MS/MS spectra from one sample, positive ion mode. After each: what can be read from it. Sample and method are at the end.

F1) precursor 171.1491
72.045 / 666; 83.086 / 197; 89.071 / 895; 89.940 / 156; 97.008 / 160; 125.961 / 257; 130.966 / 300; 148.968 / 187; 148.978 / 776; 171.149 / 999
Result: Tentatively 3-Cyclohexyl-1,1-dimethylurea, CN(C)C(=O)NC1CCCCC1 (C9H18N2O, [M+H]+). Elutes at 243 s.

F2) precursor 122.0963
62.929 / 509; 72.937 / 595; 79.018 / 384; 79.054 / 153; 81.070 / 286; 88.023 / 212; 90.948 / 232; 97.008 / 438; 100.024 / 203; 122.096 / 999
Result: Ion formula C8H12N+; adduct and structure open. A better scan would help confirm this. Elutes at 247 s.

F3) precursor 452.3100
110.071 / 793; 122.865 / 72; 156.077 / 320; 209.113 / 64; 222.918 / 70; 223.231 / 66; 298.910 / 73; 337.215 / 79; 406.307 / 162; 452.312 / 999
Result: Ion C24H42N3O5+, likely [M+H]+ of C24H41N3O5; structure open. Elutes at 248 s.
Possible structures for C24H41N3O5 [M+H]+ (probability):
- 0.12 O=C(O)CCCCCCCCCCCCCCCCC(=O)NC(Cc1cnc[nH]1)C(=O)O (in silico)
- 0.07 O=C(CCCCCCCC1OC1CCCCCCCCO)NC(Cc1cnc[nH]1)C(=O)O (in silico)
- 0.81 something else
Assigned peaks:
- 110.071 C5H8N3+
- 156.077 C6H10N3O2+
- 209.113 C7H17N2O5+
- 337.215 C23H29O2+
- 406.307 C23H40N3O3+
- 452.312 C24H42N3O5+ precursor

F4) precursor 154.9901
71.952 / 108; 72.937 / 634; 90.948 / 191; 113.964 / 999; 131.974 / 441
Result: Reads as inorganic or metal-containing ion. Elutes at 253 s.

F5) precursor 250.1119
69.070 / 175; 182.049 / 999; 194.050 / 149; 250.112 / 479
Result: Tentatively N-(3-methylbut-2-enyl)-2-methylsulfanyl-7H-purin-6-amine, CSc1nc(NCC=C(C)C)c2[nH]cnc2n1 (C11H15N5S, [M+H]+). Elutes at 253 s.
Possible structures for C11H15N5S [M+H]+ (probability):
- 0.61 N-(3-methylbut-2-enyl)-2-methylsulfanyl-7H-purin-6-amine, CSc1nc(NCC=C(C)C)c2[nH]cnc2n1
- 0.39 something else
Assigned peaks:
- 69.070 C5H9+
- 182.049 C6H8N5S+
- 194.050 C7H8N5S+
- 250.112 C11H16N5S+ precursor

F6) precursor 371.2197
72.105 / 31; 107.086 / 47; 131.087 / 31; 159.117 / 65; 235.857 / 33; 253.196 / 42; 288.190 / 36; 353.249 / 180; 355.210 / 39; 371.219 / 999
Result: Best ion formula, uncertain: C21H32NaO4+. This ion alone may not settle the call. Elutes at 254 s.

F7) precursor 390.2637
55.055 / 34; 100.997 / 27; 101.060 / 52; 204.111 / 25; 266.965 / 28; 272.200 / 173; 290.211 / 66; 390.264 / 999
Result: Ion formula C23H36NO4+; adduct and structure open. A better scan would help confirm this. Elutes at 254 s.
Assigned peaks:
- 55.055 C4H7+
- 101.060 C5H9O2+
- 272.200 C18H26NO+
- 290.211 C18H28NO2+
- 390.264 C23H36NO4+ precursor

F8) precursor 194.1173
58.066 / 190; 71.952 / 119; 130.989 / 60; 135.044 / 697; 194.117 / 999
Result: Ion C11H16NO2+, likely [M]+ of C11H16NO2; structure open. Elutes at 257 s.
Possible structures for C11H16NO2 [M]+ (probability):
- 0.48 (4-carboxyphenyl)methyl-trimethylazanium, C[N+](C)(C)Cc1ccc(C(=O)O)cc1
- 0.03 (3-carboxyphenyl)methyl-trimethylazanium, C[N+](C)(C)Cc1cccc(C(=O)O)c1
- 0.49 something else
Assigned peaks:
- 58.066 C3H8N+
- 135.044 C8H7O2+
- 194.117 C11H16NO2+ precursor

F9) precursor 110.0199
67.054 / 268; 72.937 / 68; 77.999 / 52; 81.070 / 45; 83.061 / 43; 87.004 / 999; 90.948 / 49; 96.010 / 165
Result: Reads as magnesium adduct ion (MgC2H4N3O+). A better scan would help confirm this. Elutes at 262 s.

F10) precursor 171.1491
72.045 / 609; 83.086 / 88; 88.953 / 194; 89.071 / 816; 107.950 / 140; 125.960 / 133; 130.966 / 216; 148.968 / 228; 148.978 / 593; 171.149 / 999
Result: Ion C9H19N2O+, likely [M+H]+ of C9H18N2O; structure open. Elutes at 265 s.

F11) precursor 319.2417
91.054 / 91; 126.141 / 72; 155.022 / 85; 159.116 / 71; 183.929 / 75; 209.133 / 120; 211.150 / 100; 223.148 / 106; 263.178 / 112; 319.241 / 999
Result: Best ion formula, uncertain: C24H31+. Elutes at 268 s.
Assigned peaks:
- 91.054 C7H7+
- 159.116 C12H15+
- 209.133 C16H17+
- 223.148 C17H19+
- 319.241 C24H31+ precursor

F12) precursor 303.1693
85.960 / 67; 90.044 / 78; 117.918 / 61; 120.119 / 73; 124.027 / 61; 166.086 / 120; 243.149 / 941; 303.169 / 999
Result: Ion C17H23N2O3+, likely [M+H]+ of C17H22N2O3; structure open. A better scan would help confirm this. Elutes at 274 s.
Possible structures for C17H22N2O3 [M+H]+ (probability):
- 0.14 CCC1=C(C)C(=O)NC1=Cc1[nH]c(C)c(CCC(=O)O)c1C
- 0.03 CCC1=C(C)C(=O)NC1=Cc1[nH]c(C)c(CC(=O)OC)c1C
- 0.03 C=CC1=C(C)C(Cc2[nH]cc(CCC(=O)OC)c2C)NC1=O
- 0.80 something else
Assigned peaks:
- 166.086 C9H12NO2+
- 243.149 C15H19N2O+
- 303.169 C17H23N2O3+ precursor

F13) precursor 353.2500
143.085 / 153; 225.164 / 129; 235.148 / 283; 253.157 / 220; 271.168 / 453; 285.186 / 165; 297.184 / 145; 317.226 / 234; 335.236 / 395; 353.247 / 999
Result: Best ion formula, uncertain: C24H33O2+. Elutes at 278 s.
Assigned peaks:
- 143.085 C11H11+
- 225.164 C17H21+
- 235.148 C18H19+
- 271.168 C18H23O2+
- 285.186 C19H25O2+
- 297.184 C20H25O2+
- 317.226 C24H29+
- 335.236 C24H31O+
- 353.247 C24H33O2+ precursor

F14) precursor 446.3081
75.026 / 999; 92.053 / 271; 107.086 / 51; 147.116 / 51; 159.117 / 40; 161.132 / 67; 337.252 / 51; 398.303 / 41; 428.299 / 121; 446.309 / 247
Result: Best ion formula, uncertain: C27H44NO2S+. Elutes at 280 s.
Possible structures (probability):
- 0.17 CSCCNC(=O)CCC(C)C1CCC2C3C(O)C(O)C4CC(O)CCC4(C)C3CCC12C as [M+H-2H2O]+
- 0.06 CSCCNC(=O)CCC(C)C1CCC2C3C(O)CC4CC(=O)CCC4(C)C3CCC12C as [M+H-H2O]+ (in silico)
- 0.77 something else
Assigned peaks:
- 75.026 C3H7S+
- 92.053 C3H10NS+
- 107.086 C8H11+
- 147.116 C11H15+
- 159.117 C12H15+
- 161.132 C12H17+
- 337.252 C24H33O+
- 428.299 C27H42NOS+
- 446.309 C27H44NO2S+ precursor

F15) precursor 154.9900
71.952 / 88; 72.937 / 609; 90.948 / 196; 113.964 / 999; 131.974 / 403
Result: Reads as inorganic or metal-containing ion. Elutes at 282 s.

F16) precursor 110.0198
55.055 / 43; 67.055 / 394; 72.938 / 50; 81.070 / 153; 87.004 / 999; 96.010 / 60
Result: Unassigned. Elutes at 283 s.

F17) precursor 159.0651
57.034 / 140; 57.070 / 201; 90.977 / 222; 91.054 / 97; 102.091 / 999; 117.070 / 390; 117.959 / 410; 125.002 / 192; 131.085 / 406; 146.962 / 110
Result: Reads as inorganic or metal-containing ion. A better scan would help confirm this. Elutes at 285 s.

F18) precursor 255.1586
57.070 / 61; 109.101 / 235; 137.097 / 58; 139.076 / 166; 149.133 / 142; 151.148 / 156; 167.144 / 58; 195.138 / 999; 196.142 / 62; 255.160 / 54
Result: Ion C14H23O4+, likely [M+H]+ of C14H22O4; structure open. Elutes at 286 s.
Assigned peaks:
- 57.070 C4H9+
- 109.101 C8H13+
- 137.097 C9H13O+
- 139.076 C8H11O2+
- 149.133 C11H17+
- 151.148 C11H19+
- 167.144 C11H19O+
- 195.138 C12H19O2+
- 255.160 C14H23O4+ precursor

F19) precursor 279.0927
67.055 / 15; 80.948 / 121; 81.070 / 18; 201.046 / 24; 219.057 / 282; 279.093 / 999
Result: Best ion formula, uncertain: C18H16OP+. Elutes at 287 s.

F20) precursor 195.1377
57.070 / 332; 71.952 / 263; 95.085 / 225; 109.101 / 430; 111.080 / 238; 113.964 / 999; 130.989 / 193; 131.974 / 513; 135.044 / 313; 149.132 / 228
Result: Ion C12H19O2+, likely [M+H]+ of C12H18O2; structure open. Elutes at 288 s.

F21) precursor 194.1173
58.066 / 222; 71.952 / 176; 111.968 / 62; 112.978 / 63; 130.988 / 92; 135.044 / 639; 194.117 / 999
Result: Ion C11H16NO2+, likely [M]+ of C11H16NO2; structure open. Elutes at 291 s.
Possible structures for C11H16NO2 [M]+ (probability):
- 0.48 (4-carboxyphenyl)methyl-trimethylazanium, C[N+](C)(C)Cc1ccc(C(=O)O)cc1
- 0.03 (3-carboxyphenyl)methyl-trimethylazanium, C[N+](C)(C)Cc1cccc(C(=O)O)c1
- 0.49 something else
Assigned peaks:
- 58.066 C3H8N+
- 135.044 C8H7O2+
- 194.117 C11H16NO2+ precursor

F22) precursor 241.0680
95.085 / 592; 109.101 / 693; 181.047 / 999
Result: Tentatively triacetin, CC(=O)OCC(COC(C)=O)OC(C)=O (C9H14O6, [M+Na]+). Elutes at 296 s.
Possible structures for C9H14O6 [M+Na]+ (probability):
- 0.53 triacetin, CC(=O)OCC(COC(C)=O)OC(C)=O
- 0.47 something else
Assigned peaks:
- 95.085 C7H11+
- 181.047 C7H10NaO4+

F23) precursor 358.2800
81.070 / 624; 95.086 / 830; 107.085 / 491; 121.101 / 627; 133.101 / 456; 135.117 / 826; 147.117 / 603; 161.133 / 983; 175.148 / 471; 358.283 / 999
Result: Low-mass fragments fit 147.117 C11H15+, 135.117 C10H15+, 133.101 C10H13+, 121.101 C9H13+, 107.085 C8H11+, 95.086 C7H11+, 81.070 C6H9+. Elutes at 298 s.

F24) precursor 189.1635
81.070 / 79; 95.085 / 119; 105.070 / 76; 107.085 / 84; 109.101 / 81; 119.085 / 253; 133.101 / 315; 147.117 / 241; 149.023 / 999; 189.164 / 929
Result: Ion formula C14H21+; adduct and structure open. Elutes at 299 s.

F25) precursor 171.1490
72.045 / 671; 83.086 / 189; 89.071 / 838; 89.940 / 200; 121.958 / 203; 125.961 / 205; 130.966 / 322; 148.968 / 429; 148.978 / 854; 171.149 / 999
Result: Ion C9H19N2O+, likely [M+H]+ of C9H18N2O; structure open. Elutes at 301 s.

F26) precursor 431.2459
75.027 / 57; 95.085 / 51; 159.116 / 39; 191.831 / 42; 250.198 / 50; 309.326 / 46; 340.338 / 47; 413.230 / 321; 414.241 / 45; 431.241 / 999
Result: Low-mass fragments fit 159.116 C12H15+, 95.085 C7H11+. Elutes at 309 s.

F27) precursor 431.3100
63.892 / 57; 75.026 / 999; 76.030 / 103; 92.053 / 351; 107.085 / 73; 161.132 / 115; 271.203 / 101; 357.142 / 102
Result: Low-mass fragments fit 161.132 C12H17+, 107.085 C8H11+. Elutes at 317 s.

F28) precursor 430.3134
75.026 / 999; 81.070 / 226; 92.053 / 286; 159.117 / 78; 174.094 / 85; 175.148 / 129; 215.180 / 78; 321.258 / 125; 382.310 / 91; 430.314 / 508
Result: Ion C27H44NOS+, likely [M+H-2H2O]+ of C27H47NO3S; structure open. Elutes at 319 s.
Possible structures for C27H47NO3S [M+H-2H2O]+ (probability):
- 0.24 CSCCNC(=O)CCC(C)C1CCC2C3C(O)CC4CC(O)CCC4(C)C3CCC12C
- 0.11 CSCCNC(=O)CCC(C)C1CCC2C3CC(O)C4CC(O)CCC4(C)C3CCC12C (in silico)
- 0.04 CSCCNC(=O)CCC(C)C1CCC2C3CCC4CC(O)CCC4(C)C3CC(O)C12C
- 0.61 something else
Assigned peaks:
- 75.026 C3H7S+
- 81.070 C6H9+
- 92.053 C3H10NS+
- 159.117 C12H15+
- 174.094 C8H16NOS+
- 175.148 C13H19+
- 215.180 C16H23+
- 321.258 C24H33+
- 382.310 C26H40NO+
- 430.314 C27H44NOS+ precursor

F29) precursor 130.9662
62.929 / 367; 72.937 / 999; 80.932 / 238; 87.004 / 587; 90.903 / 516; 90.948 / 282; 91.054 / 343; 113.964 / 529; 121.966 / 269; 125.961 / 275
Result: Reads as inorganic or metal-containing ion. Elutes at 319 s.

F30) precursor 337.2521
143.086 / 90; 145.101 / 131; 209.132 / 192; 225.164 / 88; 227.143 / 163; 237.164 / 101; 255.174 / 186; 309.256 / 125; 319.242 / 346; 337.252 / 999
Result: Best ion formula, uncertain: C24H33O+. A better scan would help confirm this. Elutes at 325 s.
Assigned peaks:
- 143.086 C11H11+
- 145.101 C11H13+
- 209.132 C16H17+
- 225.164 C17H21+
- 227.143 C16H19O+
- 237.164 C18H21+
- 255.174 C18H23O+
- 319.242 C24H31+
- 337.252 C24H33O+ precursor

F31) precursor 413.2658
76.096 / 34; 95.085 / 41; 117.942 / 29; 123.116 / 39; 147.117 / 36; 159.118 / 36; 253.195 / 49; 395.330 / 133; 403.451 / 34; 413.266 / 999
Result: Ion C24H38NaO4+, likely [M+Na]+ of C24H38O4; structure open. Elutes at 328 s.

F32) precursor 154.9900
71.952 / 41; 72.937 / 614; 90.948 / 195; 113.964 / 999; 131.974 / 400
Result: Reads as inorganic or metal-containing ion. Elutes at 329 s.

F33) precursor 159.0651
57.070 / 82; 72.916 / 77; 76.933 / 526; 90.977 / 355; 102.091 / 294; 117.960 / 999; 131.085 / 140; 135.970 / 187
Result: Reads as inorganic or metal-containing ion. A better scan would help confirm this. Elutes at 330 s.

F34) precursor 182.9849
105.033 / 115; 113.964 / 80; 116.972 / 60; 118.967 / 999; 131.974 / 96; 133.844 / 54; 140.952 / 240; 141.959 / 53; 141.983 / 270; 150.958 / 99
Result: Reads as inorganic or metal-containing ion. Elutes at 331 s.

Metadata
Source: Rattus
Mass spectrometer: Q Exactive
Preparation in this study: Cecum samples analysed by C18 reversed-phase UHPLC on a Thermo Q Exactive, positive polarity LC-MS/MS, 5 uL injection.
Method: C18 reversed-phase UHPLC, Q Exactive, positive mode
Material: cecum
Title: SEED - Rat Cecum
